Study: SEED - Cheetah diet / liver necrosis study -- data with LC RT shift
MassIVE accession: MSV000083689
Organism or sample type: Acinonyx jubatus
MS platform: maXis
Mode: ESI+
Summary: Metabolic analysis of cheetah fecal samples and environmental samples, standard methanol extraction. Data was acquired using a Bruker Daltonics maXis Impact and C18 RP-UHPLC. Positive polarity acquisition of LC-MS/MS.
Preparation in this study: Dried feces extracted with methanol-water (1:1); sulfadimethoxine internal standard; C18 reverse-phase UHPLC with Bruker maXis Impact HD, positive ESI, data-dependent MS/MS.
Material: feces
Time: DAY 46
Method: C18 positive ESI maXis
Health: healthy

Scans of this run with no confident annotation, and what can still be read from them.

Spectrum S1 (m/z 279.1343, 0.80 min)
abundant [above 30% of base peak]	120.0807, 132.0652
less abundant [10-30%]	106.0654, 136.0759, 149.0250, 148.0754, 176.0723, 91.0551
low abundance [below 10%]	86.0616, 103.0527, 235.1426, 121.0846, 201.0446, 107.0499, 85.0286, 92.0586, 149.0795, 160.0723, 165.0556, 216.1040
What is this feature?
Tentative composition C14H19N2O4+.
Candidates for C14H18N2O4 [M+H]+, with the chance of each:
  NC(Cc1ccccc1)C(=O)N1CC(O)CC1C(=O)O (0.28)
  not listed (0.72)
Peaks:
  85.0286: C4H5O2+
  91.0551: C7H7+
  106.0654: C7H8N+
  107.0499: C7H7O+
  120.0807: C8H10N+
  132.0652: C5H10NO3+
  136.0759: C8H10NO+
  148.0754: C9H10NO+
  165.0556: C9H9O3+

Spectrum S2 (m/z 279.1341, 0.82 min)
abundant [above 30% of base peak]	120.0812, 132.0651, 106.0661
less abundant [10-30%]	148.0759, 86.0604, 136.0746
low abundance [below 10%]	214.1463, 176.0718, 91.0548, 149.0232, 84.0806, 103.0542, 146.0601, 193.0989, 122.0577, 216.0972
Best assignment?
Tentative composition C14H19N2O4+.
Candidates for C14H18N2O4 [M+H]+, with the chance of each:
  NC(Cc1ccccc1)C(=O)N1CC(O)CC1C(=O)O (0.29)
  not listed (0.71)
Peaks:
  84.0806: C5H10N+
  86.0604: C4H8NO+
  91.0548: C7H7+
  103.0542: C8H7+
  106.0661: C7H8N+
  120.0812: C8H10N+
  132.0651: C5H10NO3+
  146.0601: C9H8NO+
  148.0759: C9H10NO+
  149.0232: C8H5O3+
  176.0718: C10H10NO2+

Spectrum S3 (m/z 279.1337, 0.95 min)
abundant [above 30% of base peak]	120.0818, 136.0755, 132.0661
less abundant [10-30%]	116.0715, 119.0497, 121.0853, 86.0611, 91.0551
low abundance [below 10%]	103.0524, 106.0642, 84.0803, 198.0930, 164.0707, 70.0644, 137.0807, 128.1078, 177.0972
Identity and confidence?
Likely tyrosyl-proline, NC(Cc1ccc(O)cc1)C(=O)N1CCCC1C(=O)O or a close isomer (C14H18N2O4, [M+H]+). Likely class: Carboxylic acids and derivatives.
Candidates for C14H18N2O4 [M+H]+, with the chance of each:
  tyrosyl-proline, NC(Cc1ccc(O)cc1)C(=O)N1CCCC1C(=O)O (0.33)
  NC(Cc1ccccc1)C(=O)N1CC(O)CC1C(=O)O (0.04)
  not listed (0.63)
Peaks:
  84.0803: C5H10N+
  86.0611: C4H8NO+
  91.0551: C7H7+
  116.0715: C5H10NO2+
  119.0497: C8H7O+
  120.0818: C8H10N+
  132.0661: C5H10NO3+
  136.0755: C8H10NO+

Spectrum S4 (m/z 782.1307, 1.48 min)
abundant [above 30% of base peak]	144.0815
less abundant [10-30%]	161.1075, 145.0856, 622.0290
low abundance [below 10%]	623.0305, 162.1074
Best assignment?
Small ions: 161.1075 C10H13N2+, 144.0815 C10H10N+.

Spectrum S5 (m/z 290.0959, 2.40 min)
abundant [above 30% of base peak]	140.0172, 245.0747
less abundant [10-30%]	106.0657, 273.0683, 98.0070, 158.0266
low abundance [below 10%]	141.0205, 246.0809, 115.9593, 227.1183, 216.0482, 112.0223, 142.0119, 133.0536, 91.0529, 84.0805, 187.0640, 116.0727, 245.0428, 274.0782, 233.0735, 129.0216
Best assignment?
Tentative composition C14H16N3O2S+.
Peaks:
  84.0805: C5H10N+
  98.0070: C4H4NS+
  106.0657: C7H8N+
  112.0223: C5H6NS+
  140.0172: C6H6NOS+
  158.0266: C6H8NO2S+
  216.0482: C12H10NOS+ (C2H6N2O lost)
  227.1183: C14H15N2O+ (HNOS lost)
  245.0747: C13H13N2OS+ (CH3NO lost)

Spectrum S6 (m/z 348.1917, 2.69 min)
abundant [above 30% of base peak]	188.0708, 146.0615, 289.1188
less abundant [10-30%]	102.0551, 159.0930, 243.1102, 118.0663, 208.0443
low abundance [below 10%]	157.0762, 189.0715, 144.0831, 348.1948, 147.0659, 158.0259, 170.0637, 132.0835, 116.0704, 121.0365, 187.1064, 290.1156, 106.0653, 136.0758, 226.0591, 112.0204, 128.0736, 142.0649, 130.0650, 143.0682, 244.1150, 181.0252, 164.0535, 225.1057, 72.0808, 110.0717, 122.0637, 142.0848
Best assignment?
Tentative composition C18H26N3O4+. This ion alone may not settle the call.
Peaks:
  102.0551: C4H8NO2+
  106.0653: C7H8N+
  116.0704: C5H10NO2+
  136.0758: C8H10NO+
  157.0762: C10H9N2+
  188.0708: C11H10NO2+
  289.1188: C15H17N2O4+ (C3H9N lost)
  348.1948: C18H26N3O4+ (precursor)

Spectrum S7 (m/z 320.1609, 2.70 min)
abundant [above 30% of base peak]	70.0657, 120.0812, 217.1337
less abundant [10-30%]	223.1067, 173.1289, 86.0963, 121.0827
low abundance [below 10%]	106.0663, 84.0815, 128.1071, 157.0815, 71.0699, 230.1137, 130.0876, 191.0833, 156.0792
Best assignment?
Likely Pro-Phe-Gly, O=C(O)CNC(=O)C(Cc1ccccc1)NC(=O)C1CCCN1 or a close isomer (C16H21N3O4, [M+H]+). Likely class: Polypeptides.
Candidates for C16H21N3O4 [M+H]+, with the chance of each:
  Pro-Phe-Gly, O=C(O)CNC(=O)C(Cc1ccccc1)NC(=O)C1CCCN1 (0.73)
  not listed (0.27)
Peaks:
  70.0657: C4H8N+
  84.0815: C5H10N+
  86.0963: C5H12N+
  120.0812: C8H10N+
  128.1071: C7H14NO+
  173.1289: C8H17N2O2+
  217.1337: C13H17N2O+
  230.1137: C9H16N3O4+ (C7H6 lost)

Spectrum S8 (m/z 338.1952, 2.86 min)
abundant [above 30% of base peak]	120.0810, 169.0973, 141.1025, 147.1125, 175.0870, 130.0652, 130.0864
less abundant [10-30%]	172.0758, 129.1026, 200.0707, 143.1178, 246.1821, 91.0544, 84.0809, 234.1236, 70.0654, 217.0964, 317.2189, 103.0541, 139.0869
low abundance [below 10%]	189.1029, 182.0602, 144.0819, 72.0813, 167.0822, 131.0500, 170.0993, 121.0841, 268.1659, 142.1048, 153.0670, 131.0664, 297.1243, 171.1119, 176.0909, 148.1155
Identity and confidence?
Small ions: 147.1125 C6H15N2O2+, 141.1025 C7H13N2O+, 139.0869 C7H11N2O+, 130.0864 C6H12NO2+, 130.0652 C9H8N+, 129.1026 C6H13N2O+, 120.0810 C8H10N+, 103.0541 C8H7+, 91.0544 C7H7+, 84.0809 C5H10N+, 72.0813 C4H10N+, 70.0654 C4H8N+.

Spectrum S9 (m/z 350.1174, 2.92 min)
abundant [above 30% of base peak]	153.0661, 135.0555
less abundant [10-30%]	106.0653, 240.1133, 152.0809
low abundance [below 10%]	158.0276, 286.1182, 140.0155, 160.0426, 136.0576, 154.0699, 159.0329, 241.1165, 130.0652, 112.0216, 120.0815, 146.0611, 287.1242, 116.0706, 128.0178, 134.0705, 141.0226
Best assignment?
Formula candidates: C16H20N3O4S+, score 0.64. Top candidate: [M+H]+ of C16H19N3O4S. Assuming C16H20N3O4S+: fragment formulas: 286.1182 C15H16N3O3+, 240.1133 C14H14N3O+, 160.0426 C6H10NO2S+, 158.0276 C6H8NO2S+, 153.0661 C7H9N2O2+, 135.0555 C7H7N2O+, 106.0653 C7H8N+.

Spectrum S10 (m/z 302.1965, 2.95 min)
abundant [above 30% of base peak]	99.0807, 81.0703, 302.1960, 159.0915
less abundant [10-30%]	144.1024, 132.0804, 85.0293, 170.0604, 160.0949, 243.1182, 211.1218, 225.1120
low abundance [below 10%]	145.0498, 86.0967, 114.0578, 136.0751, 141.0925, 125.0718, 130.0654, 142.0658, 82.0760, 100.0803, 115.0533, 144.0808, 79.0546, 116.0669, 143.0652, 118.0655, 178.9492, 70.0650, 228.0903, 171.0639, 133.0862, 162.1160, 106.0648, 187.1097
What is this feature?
Ion C15H28NO5+, likely [M+H]+ of C15H27NO5; structure open.
Peaks:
  70.0650: C4H8N+
  79.0546: C6H7+
  81.0703: C6H9+
  85.0293: C4H5O2+
  86.0967: C5H12N+
  99.0807: C6H11O+
  118.0655: C8H8N+
  130.0654: C9H8N+
  132.0804: C9H10N+
  136.0751: C8H10NO+
  142.0658: C10H8N+
  144.0808: C10H10N+
  144.1024: C7H14NO2+
  145.0498: C6H9O4+
  225.1120: C12H17O4+ (C3H11NO lost)
  302.1960: C15H28NO5+ (precursor)

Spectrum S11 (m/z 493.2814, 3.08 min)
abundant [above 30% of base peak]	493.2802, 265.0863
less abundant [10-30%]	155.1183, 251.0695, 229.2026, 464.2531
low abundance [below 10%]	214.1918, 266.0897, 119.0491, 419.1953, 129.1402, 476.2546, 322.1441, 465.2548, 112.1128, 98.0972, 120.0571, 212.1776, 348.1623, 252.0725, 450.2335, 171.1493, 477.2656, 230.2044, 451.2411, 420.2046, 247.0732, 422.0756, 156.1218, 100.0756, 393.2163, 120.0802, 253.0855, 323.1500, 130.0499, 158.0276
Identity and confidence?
Tentatively O=C1C2c3cc(ccc3OC2c2ccc(O)cc2)C2CC(O)=NCCCN1CCCCNCCCN2 or a related isomer (C28H36N4O4, [M+H]+).
Candidates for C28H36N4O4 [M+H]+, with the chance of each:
  O=C1C2c3cc(ccc3OC2c2ccc(O)cc2)C2CC(O)=NCCCN1CCCCNCCCN2 (0.35)
  O=C1CC2NCCCNCCCCN(CCCN1)C(=O)C=Cc1ccc(O)c(c1)Oc1ccc2cc1 (0.12)
  O=C1CC2NCCCNCCCCN(CCCN1)C(=O)C1c3c(cccc32)OC1c1ccc(O)cc1 (0.11)
  O=C1CC2NCCCCNCCCN(CCCN1)C(=O)C1c3cc2ccc3OC1c1ccc(O)cc1 (0.06)
  not listed (0.36)
Peaks:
  98.0972: C6H12N+
  112.1128: C7H14N+
  119.0491: C8H7O+
  155.1183: C8H15N2O+
  171.1493: C9H19N2O+
  214.1918: C11H24N3O+
  229.2026: C11H25N4O+
  265.0863: C17H13O3+
  322.1441: C20H20NO3+
  419.1953: C25H27N2O4+ (C3H10N2 lost)
  464.2531: C27H34N3O4+ (CH3N lost)
  476.2546: C28H34N3O4+ (NH3 lost)
  493.2802: C28H37N4O4+ (precursor)

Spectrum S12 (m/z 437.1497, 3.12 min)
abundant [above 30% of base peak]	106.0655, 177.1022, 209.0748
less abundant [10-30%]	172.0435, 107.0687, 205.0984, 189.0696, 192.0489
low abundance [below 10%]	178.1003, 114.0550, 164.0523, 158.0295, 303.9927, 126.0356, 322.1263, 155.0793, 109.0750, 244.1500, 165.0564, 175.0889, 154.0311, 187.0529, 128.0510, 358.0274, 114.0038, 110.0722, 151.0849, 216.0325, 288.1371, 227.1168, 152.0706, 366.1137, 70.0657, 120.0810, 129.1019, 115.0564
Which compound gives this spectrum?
Small ions: 114.0550 C5H8NO2+, 106.0655 C7H8N+.

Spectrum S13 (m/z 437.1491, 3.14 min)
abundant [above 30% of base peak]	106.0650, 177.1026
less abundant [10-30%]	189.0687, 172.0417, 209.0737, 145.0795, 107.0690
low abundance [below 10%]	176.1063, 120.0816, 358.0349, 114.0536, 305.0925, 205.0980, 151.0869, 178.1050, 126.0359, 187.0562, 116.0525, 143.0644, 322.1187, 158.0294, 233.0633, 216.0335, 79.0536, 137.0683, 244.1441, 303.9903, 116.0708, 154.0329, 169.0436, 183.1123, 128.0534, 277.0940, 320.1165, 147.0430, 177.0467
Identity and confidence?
Tentative composition C19H25N4O6S+. This ion alone may not settle the call.
Peaks:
  79.0536: C6H7+
  106.0650: C7H8N+
  116.0525: C5H10NS+
  120.0816: C8H10N+
  143.0644: C6H11N2S+
  145.0795: C6H13N2S+
  151.0869: C8H11N2O+
  172.0417: C5H8N4OS+•
  176.1063: C11H14NO+
  177.1026: C10H13N2O+
  189.0687: C7H13N2O2S+
  205.0980: C11H13N2O2+
  209.0737: C10H13N2OS+
  216.0335: C8H10NO4S+
  233.0633: C13H13O2S+
  322.1187: C18H16N3O3+

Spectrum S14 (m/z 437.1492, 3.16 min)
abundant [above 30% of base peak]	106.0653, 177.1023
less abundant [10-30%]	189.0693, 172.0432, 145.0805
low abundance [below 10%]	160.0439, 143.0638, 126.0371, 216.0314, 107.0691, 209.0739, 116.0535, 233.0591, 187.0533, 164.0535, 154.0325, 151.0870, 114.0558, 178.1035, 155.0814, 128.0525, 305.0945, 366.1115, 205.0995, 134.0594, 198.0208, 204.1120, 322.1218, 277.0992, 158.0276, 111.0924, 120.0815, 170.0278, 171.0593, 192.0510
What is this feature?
Tentative composition C19H25N4O6S+. This ion alone may not settle the call.
Peaks:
  106.0653: C7H8N+
  114.0558: C5H8NO2+
  116.0535: C5H10NS+
  126.0371: C6H8NS+
  143.0638: C6H11N2S+
  145.0805: C6H13N2S+
  151.0870: C8H11N2O+
  154.0325: C7H8NOS+
  164.0535: C9H10NS+
  172.0432: C7H10NO2S+
  177.1023: C10H13N2O+
  187.0533: C7H11N2O2S+
  209.0739: C10H13N2OS+

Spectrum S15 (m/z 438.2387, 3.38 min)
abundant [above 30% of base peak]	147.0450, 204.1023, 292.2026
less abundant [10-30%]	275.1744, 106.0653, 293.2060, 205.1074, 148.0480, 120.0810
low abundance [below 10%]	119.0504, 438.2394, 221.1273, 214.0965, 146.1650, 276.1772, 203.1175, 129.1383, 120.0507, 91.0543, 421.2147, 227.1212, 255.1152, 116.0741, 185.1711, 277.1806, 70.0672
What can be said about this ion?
Likely Dicoumaroyl Spermidine, O=C(C=Cc1ccc(O)cc1)NCCCCNCCCNC(=O)C=Cc1ccc(O)cc1 (C25H31N3O4, [M+H]+).
Candidates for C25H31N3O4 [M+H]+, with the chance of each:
  Dicoumaroyl Spermidine, O=C(C=Cc1ccc(O)cc1)NCCCCNCCCNC(=O)C=Cc1ccc(O)cc1 (0.77)
  O=C1CC(c2ccc(O)cc2)NCCCN(C(=O)C=Cc2ccc(O)cc2)CCCCN1 (0.07)
  not listed (0.16)
Peaks:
  106.0653: C7H8N+
  120.0810: C8H10N+
  129.1383: C7H17N2+
  146.1650: C7H20N3+
  147.0450: C9H7O2+ coumaroyl acylium
  203.1175: C12H15N2O+
  204.1023: C12H14NO2+ (piece *CCCNC(=O)C=Cc1ccc(O)cc1)
  292.2026: C16H26N3O2+
  438.2394: C25H32N3O4+ (precursor)
